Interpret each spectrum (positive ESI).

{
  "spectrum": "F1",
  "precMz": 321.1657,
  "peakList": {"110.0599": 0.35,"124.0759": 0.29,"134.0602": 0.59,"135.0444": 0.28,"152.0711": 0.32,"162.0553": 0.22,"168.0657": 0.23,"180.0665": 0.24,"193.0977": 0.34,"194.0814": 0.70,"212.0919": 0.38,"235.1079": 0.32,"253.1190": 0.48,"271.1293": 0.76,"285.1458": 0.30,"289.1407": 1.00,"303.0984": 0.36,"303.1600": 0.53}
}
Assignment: Likely formula C13H24N2O7 ([M+H]+, ion C13H25N2O7+). Retention time: 1.1 min.
Annotated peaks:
  289.1407 C12H21N2O6+ (loss of CH4O)
  285.1458 C13H21N2O5+ (loss of 2 H2O)
  271.1293 C12H19N2O5+ (loss of CH6O2)
  253.1190 C12H17N2O4+ (loss of CH8O3)
  235.1079 C12H15N2O3+ (loss of CH10O4)
  212.0919 C10H14NO4+ (loss of C3H11NO3)
  194.0814 C10H12NO3+ (loss of C3H13NO4)
  193.0977 C10H13N2O2+ (loss of C3H12O5)
  168.0657 C8H10NO3+ (loss of C5H15NO4)
  162.0553 C9H8NO2+ (loss of C4H17NO5)
  152.0711 C8H10NO2+ (loss of C5H15NO5)
  135.0444 C8H7O2+ (loss of C5H18N2O5)
  134.0602 C8H8NO+ (loss of C5H17NO6)
  124.0759 C7H10NO+ (loss of C6H15NO6)
  110.0599 C6H8NO+

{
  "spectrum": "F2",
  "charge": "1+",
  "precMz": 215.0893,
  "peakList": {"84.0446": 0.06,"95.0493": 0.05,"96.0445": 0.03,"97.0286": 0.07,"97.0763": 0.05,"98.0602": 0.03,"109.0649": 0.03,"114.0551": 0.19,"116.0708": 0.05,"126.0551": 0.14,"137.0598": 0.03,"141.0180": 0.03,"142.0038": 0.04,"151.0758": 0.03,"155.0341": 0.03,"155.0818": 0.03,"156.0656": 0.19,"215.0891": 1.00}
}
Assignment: Ion formula probably C8H16NaO5+. This scan alone may not settle the call. Retention time: 1.1 min.

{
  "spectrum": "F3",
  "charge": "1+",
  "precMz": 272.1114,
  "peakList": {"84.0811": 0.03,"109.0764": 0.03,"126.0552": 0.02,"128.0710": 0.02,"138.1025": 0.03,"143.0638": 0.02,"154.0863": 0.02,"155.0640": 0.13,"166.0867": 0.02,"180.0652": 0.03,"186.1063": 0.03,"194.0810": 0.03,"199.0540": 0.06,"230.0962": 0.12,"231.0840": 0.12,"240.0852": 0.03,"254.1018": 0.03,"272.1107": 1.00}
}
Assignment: Ion formula probably C10H19NNaO6+. This ion alone may not settle the call. Retention time: 1.1 min.
Annotated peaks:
  272.1107 C10H19NNaO6+ (precursor)
  240.0852 C9H15NNaO5+ (loss of CH4O)
  231.0840 C8H16NaO6+ (loss of C2H3N)
  194.0810 C10H12NO3+ (loss of H7NaO3)
  180.0652 C9H10NO3+ (loss of CH9NaO3)
  166.0867 C9H12NO2+ (loss of CH7NaO4)
  154.0863 C8H12NO2+ (loss of C2H7NaO4)
  128.0710 C6H10NO2+ (loss of C4H9NaO4)
  126.0552 C6H8NO2+ (loss of C4H11NaO4)
  84.0811 C5H10N+ (loss of C5H9NaO6)

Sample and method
Source given for the study: environmental samples
Mass spectrometer: Q Exactive
Sample: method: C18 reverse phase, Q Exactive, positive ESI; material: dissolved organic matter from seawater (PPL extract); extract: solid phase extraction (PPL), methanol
Study: Lab ETNP 2017 and 2018
Keywords: DOM, marine metabolomes
